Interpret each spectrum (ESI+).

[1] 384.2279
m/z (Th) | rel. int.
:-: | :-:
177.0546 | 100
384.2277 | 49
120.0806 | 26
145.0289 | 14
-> Likely formula C22H29N3O3 ([M+H]+, ion C22H30N3O3+).
Annotated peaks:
384.2277: C22H30N3O3+ (precursor)
177.0546: C10H9O3+
145.0289: C9H5O2+
120.0806: C8H10N+

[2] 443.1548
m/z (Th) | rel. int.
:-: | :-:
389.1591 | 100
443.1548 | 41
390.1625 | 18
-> The ion is C20H27O11+. A better scan would help confirm this. Some main peaks are unassigned, so the spectrum may be mixed.

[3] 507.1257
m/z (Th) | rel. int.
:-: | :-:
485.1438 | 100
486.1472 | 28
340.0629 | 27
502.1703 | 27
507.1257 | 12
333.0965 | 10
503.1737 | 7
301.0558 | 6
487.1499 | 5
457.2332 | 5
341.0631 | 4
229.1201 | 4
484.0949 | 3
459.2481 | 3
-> The ion is C25H24NaO10+. This ion alone may not settle the call. Some main peaks are unassigned, so the spectrum may be mixed.

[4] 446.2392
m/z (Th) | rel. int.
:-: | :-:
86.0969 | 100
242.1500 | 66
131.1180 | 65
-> Likely formula C22H31N5O5 ([M+H]+, ion C22H32N5O5+).
Annotated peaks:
242.1500: C11H20N3O3+
131.1180: C6H15N2O+
86.0969: C5H12N+
Ranked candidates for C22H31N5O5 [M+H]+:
0.43 CC(C)CC(N)C(=O)NC(CCC(N)=O)C(=O)NC(Cc1c[nH]c2ccccc12)C(=O)O
0.10 CCC(C)C(N)C(=O)NC(CCC(N)=O)C(=O)NC(Cc1c[nH]c2ccccc12)C(=O)O
0.47 none of these

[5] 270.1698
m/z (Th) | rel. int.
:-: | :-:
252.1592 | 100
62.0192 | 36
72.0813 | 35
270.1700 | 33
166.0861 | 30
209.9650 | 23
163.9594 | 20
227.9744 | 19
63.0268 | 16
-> Ion formula probably C14H24NO4+.
Annotated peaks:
270.1700: C14H24NO4+ (precursor)
252.1592: C14H22NO3+ (loss of H2O)
166.0861: C9H12NO2+
72.0813: C4H10N+

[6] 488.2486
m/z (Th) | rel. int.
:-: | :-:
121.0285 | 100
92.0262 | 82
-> The ion is C23H38NO10+. A better scan would help confirm this.
Annotated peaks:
121.0285: C7H5O2+
92.0262: C6H4O+•

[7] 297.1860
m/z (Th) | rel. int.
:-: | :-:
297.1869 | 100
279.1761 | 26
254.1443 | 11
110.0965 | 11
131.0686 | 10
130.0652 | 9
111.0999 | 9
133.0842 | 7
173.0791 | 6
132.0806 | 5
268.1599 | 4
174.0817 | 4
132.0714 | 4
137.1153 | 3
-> Precursor loses H2O to 279.1761. Small ions: 110.0965 C7H12N+.

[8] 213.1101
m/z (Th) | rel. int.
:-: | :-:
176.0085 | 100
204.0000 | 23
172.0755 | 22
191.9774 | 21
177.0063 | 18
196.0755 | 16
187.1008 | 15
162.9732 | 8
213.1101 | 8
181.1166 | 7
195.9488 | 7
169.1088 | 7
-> The ion is C14H14NO+. What was isolated is the M+1 isotope of that ion.

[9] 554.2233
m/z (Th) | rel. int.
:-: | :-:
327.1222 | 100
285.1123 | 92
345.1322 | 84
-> Likely formula C26H32O12 ([M+NH4]+, ion C26H36NO12+).
Annotated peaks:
345.1322: C19H21O6+
327.1222: C19H19O5+
285.1123: C17H17O4+

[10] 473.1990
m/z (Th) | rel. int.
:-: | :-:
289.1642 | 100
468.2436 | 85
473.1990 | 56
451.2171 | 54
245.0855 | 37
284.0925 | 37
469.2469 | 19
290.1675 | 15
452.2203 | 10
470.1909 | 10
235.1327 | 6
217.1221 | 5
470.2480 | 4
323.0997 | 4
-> The ion is C20H34NaO11+. A better scan would help confirm this.

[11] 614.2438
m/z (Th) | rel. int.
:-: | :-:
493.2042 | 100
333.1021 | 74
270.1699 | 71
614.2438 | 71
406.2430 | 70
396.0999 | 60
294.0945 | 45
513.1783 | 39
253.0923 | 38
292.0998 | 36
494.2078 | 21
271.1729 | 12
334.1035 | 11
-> The ion is C28H40NO14+. A better scan would help confirm this.

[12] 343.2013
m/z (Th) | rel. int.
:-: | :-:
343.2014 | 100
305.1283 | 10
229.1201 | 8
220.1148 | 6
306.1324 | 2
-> The ion is C20H27N2O3+. A better scan would help confirm this.

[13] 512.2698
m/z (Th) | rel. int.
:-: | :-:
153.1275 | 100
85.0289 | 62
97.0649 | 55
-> Likely formula C22H38O12 ([M+NH4]+, ion C22H42NO12+).
Annotated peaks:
153.1275: C10H17O+
97.0649: C6H9O+
85.0289: C4H5O2+

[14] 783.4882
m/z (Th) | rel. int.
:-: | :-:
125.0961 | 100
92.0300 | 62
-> Ion formula probably C42H71O13+.
Annotated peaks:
125.0961: C8H13O+

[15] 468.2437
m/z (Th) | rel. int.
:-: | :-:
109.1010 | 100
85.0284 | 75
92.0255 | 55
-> Likely formula C20H34O11 ([M+NH4]+, ion C20H38NO11+). A better scan would help confirm this.
Annotated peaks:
109.1010: C8H13+
92.0255: C6H4O+•
85.0284: C4H5O2+

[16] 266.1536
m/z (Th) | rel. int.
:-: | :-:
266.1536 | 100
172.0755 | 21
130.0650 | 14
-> Likely formula C18H19NO ([M+H]+, ion C18H20NO+). A better scan would help confirm this.
Annotated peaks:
266.1536: C18H20NO+ (precursor)
172.0755: C11H10NO+ (loss of C7H10)
130.0650: C9H8N+
Ranked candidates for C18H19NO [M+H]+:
0.16 2-(2-bicyclo[2.2.1]heptanyl)-1-quinolin-4-ylethanone, O=C(CC1CC2CCC1C2)c1ccnc2ccccc12
0.08 2-(2-bicyclo[2.2.1]heptanyl)-1-quinolin-6-ylethanone, O=C(CC1CC2CCC1C2)c1ccc2ncccc2c1
0.03 [(1E)-cycloocten-1-yl]-quinolin-6-ylmethanone, O=C(C1=CCCCCCC1)c1ccc2ncccc2c1
0.73 none of these

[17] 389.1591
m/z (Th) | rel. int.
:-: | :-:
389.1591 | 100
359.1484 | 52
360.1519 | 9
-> Ion formula probably C21H25O7+. A better scan would help confirm this.
Annotated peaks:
389.1591: C21H25O7+ (precursor)
359.1484: C20H23O6+ (loss of CH2O)

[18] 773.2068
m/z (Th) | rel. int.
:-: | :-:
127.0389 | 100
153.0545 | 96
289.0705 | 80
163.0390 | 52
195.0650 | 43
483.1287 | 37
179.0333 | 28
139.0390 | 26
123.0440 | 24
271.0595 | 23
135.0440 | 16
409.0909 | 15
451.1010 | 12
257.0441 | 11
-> Ion formula probably C40H37O16+.
Annotated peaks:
483.1287: C25H23O10+
451.1010: C24H19O9+
409.0909: C22H17O8+
289.0705: C15H13O6+
271.0595: C15H11O5+
257.0441: C14H9O5+
195.0650: C10H11O4+
179.0333: C9H7O4+
163.0390: C9H7O3+
153.0545: C8H9O3+
139.0390: C7H7O3+
135.0440: C8H7O2+
127.0389: C6H7O3+
123.0440: C7H7O2+

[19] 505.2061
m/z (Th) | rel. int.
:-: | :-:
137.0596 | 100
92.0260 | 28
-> Ion formula probably C26H33O10+. A better scan would help confirm this.
Annotated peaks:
137.0596: C8H9O2+
92.0260: C6H4O+•

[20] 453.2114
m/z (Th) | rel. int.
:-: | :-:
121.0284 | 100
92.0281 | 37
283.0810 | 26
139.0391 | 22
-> Ion formula probably C23H33O9+. A better scan would help confirm this.
Annotated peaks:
283.0810: C13H15O7+
139.0391: C7H7O3+
121.0284: C7H5O2+

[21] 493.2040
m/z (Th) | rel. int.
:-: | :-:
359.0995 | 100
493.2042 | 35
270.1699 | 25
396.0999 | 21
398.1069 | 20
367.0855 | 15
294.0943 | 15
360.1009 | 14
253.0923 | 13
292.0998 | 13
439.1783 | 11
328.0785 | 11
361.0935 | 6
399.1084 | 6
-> The ion is C23H34NaO10+. This ion alone may not settle the call.

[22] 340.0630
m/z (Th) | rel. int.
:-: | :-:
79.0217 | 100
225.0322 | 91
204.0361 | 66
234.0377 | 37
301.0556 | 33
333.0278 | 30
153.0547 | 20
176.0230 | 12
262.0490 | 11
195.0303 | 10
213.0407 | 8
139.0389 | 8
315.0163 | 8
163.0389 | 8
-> Small ions: 153.0547 C8H9O3+, 139.0389 C7H7O3+.

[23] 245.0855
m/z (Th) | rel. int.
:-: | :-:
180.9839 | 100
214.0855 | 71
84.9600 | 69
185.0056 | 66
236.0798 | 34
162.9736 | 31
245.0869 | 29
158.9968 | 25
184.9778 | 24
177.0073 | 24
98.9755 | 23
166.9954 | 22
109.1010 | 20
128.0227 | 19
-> Small ions: 109.1010 C8H13+.

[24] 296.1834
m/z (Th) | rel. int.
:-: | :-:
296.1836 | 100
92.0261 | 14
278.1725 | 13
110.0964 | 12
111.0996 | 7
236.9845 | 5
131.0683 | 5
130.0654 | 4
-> Tentatively cinchonine, C=CC1CN2CCC1CC2C(O)c1ccnc2ccccc12 (C19H22N2O, [M+H]+). What was isolated is the M+1 isotope of that ion.

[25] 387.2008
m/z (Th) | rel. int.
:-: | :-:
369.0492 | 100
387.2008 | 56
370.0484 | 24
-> The ion is C19H31O8+. A better scan would help confirm this. Some main peaks are unassigned, so the spectrum may be mixed.

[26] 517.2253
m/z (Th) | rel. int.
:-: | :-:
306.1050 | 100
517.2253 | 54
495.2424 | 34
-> The ion is C22H38NaO12+. This ion alone may not settle the call.

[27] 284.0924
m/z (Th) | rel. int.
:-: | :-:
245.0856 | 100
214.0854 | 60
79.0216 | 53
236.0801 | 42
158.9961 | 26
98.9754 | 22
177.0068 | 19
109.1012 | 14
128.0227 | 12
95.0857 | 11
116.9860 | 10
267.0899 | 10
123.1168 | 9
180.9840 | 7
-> Reads as calcium adduct ion (CaC13H19NO2Na+).

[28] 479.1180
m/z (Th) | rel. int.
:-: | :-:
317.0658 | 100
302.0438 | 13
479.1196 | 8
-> Ion formula probably C22H23O12+. Likely class: Flavonoids.
Annotated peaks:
479.1196: C22H23O12+ (precursor)
317.0658: C16H13O7+
Ranked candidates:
0.10 Petunidin 3-galactoside, COc1cc(-c2[o+]c3cc(O)cc(O)c3cc2OC2OC(CO)C(O)C(O)C2O)cc(O)c1O as [M]+
0.08 COc1c(O)cc(-c2cc(=O)c3c(O)cc(O)cc3o2)cc1OC1OC(CO)C(O)C(O)C1O as [M+H]+
0.06 Isorhamnetin-3-O-glucoside, COc1cc(-c2oc3cc(O)cc(O)c3c(=O)c2OC2OC(CO)C(O)C(O)C2O)ccc1O as [M+H]+
0.04 COc1cc2oc(-c3ccc(OC4OC(CO)C(O)C(O)C4O)c(O)c3)cc(=O)c2c(O)c1O as [M+H]+
0.72 none of these

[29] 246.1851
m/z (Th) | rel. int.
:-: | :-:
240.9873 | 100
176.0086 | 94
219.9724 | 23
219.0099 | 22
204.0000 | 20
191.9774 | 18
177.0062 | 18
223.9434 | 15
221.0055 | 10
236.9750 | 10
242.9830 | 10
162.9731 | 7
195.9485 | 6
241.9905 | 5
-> Ion formula probably C16H24NO+. Some main peaks are unassigned, so the spectrum may be mixed.
